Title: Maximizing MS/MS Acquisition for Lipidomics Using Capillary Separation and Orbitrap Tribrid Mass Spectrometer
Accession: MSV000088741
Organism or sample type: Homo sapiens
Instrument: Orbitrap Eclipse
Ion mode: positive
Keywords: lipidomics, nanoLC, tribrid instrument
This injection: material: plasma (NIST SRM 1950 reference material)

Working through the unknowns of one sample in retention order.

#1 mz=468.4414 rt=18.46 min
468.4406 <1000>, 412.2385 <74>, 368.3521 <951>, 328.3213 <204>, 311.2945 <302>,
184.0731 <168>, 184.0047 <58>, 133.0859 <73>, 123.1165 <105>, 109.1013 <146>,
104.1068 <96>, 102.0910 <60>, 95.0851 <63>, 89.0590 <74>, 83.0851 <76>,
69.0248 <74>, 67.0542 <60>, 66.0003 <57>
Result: Likely CCCCCCCCCCCCCCCCCC(=O)OCCN1C(C)(C)CC(O)CC1(C)C or a close isomer (C29H57NO3, [M+H]+). Estimated probability 0.71.
Assigned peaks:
468.4406 = precursor
368.3521 = C23H46NO2+
328.3213 = C20H42NO2+
311.2945 = C20H39O2+
123.1165 = C9H15+
109.1013 = C8H13+
104.1068 = C5H14NO+
102.0910 = C5H12NO+
95.0851 = C7H11+
83.0851 = C6H11+
67.0542 = C5H7+
Ranked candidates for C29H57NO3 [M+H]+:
CCCCCCCCCCCCCCCCCC(=O)OCCN1C(C)(C)CC(O)CC1(C)C: 0.71
something else: 0.29

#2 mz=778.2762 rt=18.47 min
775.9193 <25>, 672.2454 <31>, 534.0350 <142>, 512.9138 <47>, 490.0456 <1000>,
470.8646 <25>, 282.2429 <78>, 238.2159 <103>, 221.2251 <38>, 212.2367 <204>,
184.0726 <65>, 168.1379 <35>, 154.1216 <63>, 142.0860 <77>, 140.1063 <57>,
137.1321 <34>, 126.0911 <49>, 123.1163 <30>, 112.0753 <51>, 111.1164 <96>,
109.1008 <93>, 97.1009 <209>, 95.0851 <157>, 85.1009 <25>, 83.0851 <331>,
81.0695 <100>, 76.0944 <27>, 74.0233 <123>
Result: Low-mass fragments fit 142.0860 C7H12NO2+, 140.1063 C8H14NO+, 112.0753 C6H10NO+, 111.1164 C8H15+, 109.1008 C8H13+, 97.1009 C7H13+, 95.0851 C7H11+, 83.0851 C6H11+, 81.0695 C6H9+, 74.0233 C2H4NO2+. No confident formula. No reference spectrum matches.

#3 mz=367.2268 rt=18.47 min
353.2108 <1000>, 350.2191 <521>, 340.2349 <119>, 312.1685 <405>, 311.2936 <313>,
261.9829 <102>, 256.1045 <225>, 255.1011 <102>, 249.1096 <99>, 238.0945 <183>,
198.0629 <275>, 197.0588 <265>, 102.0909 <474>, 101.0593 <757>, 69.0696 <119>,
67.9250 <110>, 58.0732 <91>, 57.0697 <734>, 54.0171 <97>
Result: Ion formula probably C24H31O3+. Estimated probability 0.62.
Assigned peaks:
353.2108 = C23H29O3+ (loss of CH2)
255.1011 = C16H15O3+
197.0588 = C13H9O2+
101.0593 = C5H9O2+
69.0696 = C5H9+
57.0697 = C4H9+

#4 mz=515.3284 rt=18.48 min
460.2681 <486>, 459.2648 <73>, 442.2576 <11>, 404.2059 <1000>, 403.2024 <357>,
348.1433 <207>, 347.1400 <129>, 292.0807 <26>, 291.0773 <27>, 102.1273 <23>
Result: Ion formula probably C31H48O4P+. A better scan would help confirm this. Some main peaks are unassigned, so the spectrum may be mixed.

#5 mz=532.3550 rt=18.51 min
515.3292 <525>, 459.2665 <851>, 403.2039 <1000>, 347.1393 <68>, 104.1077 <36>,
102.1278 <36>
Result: Ion formula probably C31H51NO4P+. Another ion of the same compound would help confirm this.

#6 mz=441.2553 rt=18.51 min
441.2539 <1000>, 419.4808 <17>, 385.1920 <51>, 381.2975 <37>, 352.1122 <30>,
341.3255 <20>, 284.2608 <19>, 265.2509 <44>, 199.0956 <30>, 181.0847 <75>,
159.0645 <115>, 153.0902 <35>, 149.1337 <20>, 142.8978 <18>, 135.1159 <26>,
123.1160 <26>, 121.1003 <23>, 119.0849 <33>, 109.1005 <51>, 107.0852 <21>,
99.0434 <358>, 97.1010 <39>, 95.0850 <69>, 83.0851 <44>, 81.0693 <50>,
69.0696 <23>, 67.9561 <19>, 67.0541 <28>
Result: Neutral losses: C4H8 to 385.1920. Low-mass fragments fit 135.1159 C10H15+, 123.1160 C9H15+, 121.1003 C9H13+, 119.0849 C9H11+, 109.1005 C8H13+, 107.0852 C8H11+, 99.0434 C5H7O2+, 97.1010 C7H13+, 95.0850 C7H11+, 83.0851 C6H11+, 81.0693 C6H9+, 69.0696 C5H9+, 67.0541 C5H7+. No confident formula. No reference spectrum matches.

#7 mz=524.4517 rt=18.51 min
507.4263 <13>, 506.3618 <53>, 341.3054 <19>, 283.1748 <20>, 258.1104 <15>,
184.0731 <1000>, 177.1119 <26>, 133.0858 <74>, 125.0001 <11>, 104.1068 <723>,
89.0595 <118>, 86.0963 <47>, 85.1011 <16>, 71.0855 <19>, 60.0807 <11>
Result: Low-mass fragments fit 133.0858 C6H13O3+, 104.1068 C5H14NO+, 89.0595 C4H9O2+. Commonly read as 104.1068 (choline), though other structures fit. No confident formula. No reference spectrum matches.

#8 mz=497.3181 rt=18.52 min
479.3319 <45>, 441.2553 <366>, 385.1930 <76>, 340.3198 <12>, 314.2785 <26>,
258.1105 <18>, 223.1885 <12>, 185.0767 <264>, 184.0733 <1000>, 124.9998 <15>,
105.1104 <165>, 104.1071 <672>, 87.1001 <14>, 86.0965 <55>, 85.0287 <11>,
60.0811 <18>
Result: Neutral losses: C4H8 to 441.2553. Low-mass fragments fit 104.1071 C5H14NO+, 86.0965 C5H12N+. Commonly read as 104.1071 (choline), though other structures fit. No confident formula. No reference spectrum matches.
